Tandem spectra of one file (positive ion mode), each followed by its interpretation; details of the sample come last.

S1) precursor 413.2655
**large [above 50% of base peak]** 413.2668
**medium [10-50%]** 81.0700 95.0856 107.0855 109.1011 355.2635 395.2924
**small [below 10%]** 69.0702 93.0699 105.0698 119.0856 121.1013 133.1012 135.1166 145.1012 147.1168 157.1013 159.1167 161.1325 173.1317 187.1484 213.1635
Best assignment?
Main product ions: 355.2635 C24H35O2+, 95.0856 C7H11+, 81.0700 C6H9+. Likely formula C24H38O4 ([M+Na]+, ion C24H38NaO4+). Likely class: Steroids and steroid derivatives. tR 300 s.
Ranked candidates for C24H38O4 [M+Na]+: 21% Apocholic acid, CC(CCC(=O)O)C1CCC2=C3CCC4CC(O)CCC4(C)C3CC(O)C21C | 19% 3a,7k-chenodeoxy-cholic-acid, CC(CCC(=O)O)C1CCC2C3C(=O)CC4CC(O)CCC4(C)C3CCC12C | 6% 6beta-Hydroxy-3-oxo-5beta-cholan-24-oic Acid, CC(CCC(=O)O)C1CCC2C3CC(O)C4CC(=O)CCC4(C)C3CCC12C | 6% 3beta-Hydroxy-11-oxo-5beta-cholan-24-oic Acid, CC(CCC(=O)O)C1CCC2C3CCC4CC(O)CCC4(C)C3C(=O)CC12C | 48% other

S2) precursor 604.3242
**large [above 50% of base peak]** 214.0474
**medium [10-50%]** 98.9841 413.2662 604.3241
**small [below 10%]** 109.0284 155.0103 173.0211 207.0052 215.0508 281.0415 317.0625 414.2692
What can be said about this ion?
Likely formula C34H47NO7 ([M+Na]+, ion C34H47NNaO7+). A better scan would help confirm this. tR 301 s.
Ranked candidates for C34H47NO7 [M+Na]+: 14% CC(CCC(=O)O)C1CCC2C3C(O)CC4CC(OC(=O)CC5C(=O)Nc6ccccc65)CCC4(C)C3CC(O)C12C (in silico) | 86% other

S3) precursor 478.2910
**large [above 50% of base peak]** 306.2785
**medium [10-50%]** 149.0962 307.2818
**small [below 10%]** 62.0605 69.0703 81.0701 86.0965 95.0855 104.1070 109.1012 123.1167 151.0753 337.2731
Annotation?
Main product ions: 337.2731 C21H37O3+, 306.2785 C20H36NO+, 149.0962 C10H13O+, 104.1070 C5H14NO+, 95.0855 C7H11+, 81.0701 C6H9+. Likely formula C23H44NO7P ([M+H]+, ion C23H45NO7P+). Likely class: Glycerophospholipids. tR 302 s.
Ranked candidates for C23H44NO7P [M+H]+: 48% GP-NAE 18:2, CCCCCC=CCC=CCCCCCCCC(=O)NCCOP(=O)(O)OCC(O)CO | 5% CCCCCC=CCC=CCCCCCCCC(=O)C(CN)OP(=O)(O)OCC(O)CO | 47% other

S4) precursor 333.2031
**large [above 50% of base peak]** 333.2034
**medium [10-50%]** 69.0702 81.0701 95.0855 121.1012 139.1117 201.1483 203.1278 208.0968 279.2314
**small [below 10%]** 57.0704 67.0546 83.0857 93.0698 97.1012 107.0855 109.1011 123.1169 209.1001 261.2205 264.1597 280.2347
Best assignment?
Assigned ions: 95.0855 C7H11+, 81.0701 C6H9+, 69.0702 C5H9+. Best ion formula, uncertain: C18H30NaO4+. tR 302 s.

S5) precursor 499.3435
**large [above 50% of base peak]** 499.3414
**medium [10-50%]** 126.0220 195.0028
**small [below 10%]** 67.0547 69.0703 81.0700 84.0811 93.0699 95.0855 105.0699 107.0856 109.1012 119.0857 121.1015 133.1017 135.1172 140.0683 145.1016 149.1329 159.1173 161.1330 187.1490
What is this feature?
By mass alone: 135.1172 C10H15+, 119.0857 C9H11+, 109.1012 C8H13+, 107.0856 C8H11+, 95.0855 C7H11+, 93.0699 C7H9+, 81.0700 C6H9+, 69.0703 C5H9+. tR 303 s.

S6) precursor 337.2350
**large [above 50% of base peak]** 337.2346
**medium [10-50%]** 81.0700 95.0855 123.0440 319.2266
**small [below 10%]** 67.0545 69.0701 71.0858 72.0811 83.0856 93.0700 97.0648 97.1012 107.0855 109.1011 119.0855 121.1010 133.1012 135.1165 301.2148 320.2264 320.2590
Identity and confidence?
Mass differences fit 2 H2O to 301.2148. By mass alone: 119.0855 C9H11+, 109.1011 C8H13+, 107.0855 C8H11+, 95.0855 C7H11+, 93.0700 C7H9+, 81.0700 C6H9+, 72.0811 C4H10N+, 67.0545 C5H7+. tR 304 s.

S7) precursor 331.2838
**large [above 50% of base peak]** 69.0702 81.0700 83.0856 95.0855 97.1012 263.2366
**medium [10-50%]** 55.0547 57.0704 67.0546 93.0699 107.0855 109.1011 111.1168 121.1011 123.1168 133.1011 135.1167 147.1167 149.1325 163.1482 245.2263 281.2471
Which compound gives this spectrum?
Tentatively methyl 10,18-dihydroxyoctadecanoate, COC(=O)CCCCCCCCC(O)CCCCCCCCO or a related isomer (C19H38O4, [M+H]+). Likely class: Fatty Acyls. tR 304 s.
Ranked candidates for C19H38O4 [M+H]+: 18% methyl 9,18-dihydroxyoctadecanoate, COC(=O)CCCCCCCC(O)CCCCCCCCCO | 16% methyl 10,18-dihydroxyoctadecanoate, COC(=O)CCCCCCCCC(O)CCCCCCCCO | 4% methyl 9,10-dihydroxyoctadecanoate, CCCCCCCCC(O)C(O)CCCCCCCC(=O)OC | 62% other

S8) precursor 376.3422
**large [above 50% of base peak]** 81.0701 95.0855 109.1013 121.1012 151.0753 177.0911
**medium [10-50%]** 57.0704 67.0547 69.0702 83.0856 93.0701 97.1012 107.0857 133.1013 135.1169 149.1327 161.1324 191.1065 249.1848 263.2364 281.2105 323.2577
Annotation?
Likely formula C21H42O4 ([M+NH4]+, ion C21H46NO4+). A better scan would help confirm this. tR 305 s.

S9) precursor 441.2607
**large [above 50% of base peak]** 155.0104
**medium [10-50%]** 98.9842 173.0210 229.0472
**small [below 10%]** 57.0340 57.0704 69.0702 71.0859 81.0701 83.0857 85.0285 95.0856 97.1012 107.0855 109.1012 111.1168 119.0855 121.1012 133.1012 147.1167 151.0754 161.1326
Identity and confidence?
Fragments: 229.0472 C6H14O7P+, 173.0210 C3H10O6P+, 155.0104 C3H8O5P+, 98.9842 H4O4P+. A weak lead: LPG O-14:1, C20H41O8P, [M+H]+. tR 305 s.

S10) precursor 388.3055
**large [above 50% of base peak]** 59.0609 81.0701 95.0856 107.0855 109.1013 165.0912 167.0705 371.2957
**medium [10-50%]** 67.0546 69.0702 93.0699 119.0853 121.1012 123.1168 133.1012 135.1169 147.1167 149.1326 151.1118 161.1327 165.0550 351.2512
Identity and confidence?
By mass alone: 161.1327 C12H17+, 135.1169 C10H15+, 123.1168 C9H15+, 109.1013 C8H13+, 107.0855 C8H11+, 95.0856 C7H11+, 81.0701 C6H9+, 59.0609 C2H7N2+. tR 306 s.

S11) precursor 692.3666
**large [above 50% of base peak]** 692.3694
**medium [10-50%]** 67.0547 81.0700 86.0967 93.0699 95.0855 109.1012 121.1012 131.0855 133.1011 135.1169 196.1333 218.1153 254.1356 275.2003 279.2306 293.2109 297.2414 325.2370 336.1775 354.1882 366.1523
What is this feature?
By mass alone: 135.1169 C10H15+, 131.0855 C10H11+, 109.1012 C8H13+, 95.0855 C7H11+, 93.0699 C7H9+, 86.0967 C5H12N+, 81.0700 C6H9+, 67.0547 C5H7+. Often a marker: 86.0967 (leucine or isoleucine immonium); isomers are possible. Candidate ion formulas, none certain: C36H54NO12+, score 0.08. tR 307 s.

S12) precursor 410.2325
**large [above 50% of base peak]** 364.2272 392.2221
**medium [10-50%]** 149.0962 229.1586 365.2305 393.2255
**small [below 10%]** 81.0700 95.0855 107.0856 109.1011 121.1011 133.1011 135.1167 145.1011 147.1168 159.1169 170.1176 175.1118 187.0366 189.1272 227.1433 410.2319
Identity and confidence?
Mass differences fit H2O to 392.2221, CH2O2 to 364.2272. Fragment formulas: 392.2221 C25H30NO3+, 364.2272 C24H30NO2+. Best ion formula, uncertain: C25H32NO4+. tR 307 s.

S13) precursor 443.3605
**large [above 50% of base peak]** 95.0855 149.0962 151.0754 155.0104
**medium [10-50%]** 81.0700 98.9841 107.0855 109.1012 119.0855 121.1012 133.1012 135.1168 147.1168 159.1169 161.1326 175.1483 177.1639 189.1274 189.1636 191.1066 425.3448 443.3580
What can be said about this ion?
By mass alone: 161.1326 C12H17+, 147.1168 C11H15+, 135.1168 C10H15+, 119.0855 C9H11+, 109.1012 C8H13+, 107.0855 C8H11+, 95.0855 C7H11+, 81.0700 C6H9+. tR 308 s.

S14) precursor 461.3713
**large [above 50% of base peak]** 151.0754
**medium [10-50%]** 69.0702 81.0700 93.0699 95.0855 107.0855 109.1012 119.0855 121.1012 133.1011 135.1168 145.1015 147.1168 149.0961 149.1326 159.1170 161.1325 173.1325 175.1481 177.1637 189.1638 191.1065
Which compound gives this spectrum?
Candidate ion formulas, none certain: C28H49N2O3+, score 0.79. If right, neutral C28H48N2O3, [M+H]+. Assuming C28H49N2O3+: peaks explained: 191.1065 C12H15O2+, 151.0754 C9H11O2+, 135.1168 C10H15+, 95.0855 C7H11+. tR 308 s.

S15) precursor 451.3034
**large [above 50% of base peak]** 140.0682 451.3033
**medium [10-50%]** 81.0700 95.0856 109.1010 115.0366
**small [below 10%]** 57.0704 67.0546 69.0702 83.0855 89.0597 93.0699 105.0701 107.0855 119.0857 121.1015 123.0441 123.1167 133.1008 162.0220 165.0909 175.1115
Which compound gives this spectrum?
Best ion formula, uncertain: C24H44NaO6+. A better scan would help confirm this. tR 309 s.

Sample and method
Source: Mus musculus
MS platform: Q Exactive
Study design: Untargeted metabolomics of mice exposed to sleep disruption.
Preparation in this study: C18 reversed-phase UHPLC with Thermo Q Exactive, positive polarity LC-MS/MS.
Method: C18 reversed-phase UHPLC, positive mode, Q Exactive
Treatment: sleep disruption (group not specified)
Strain: C57BL/6N
Dataset: ONR MouseStudy
MassIVE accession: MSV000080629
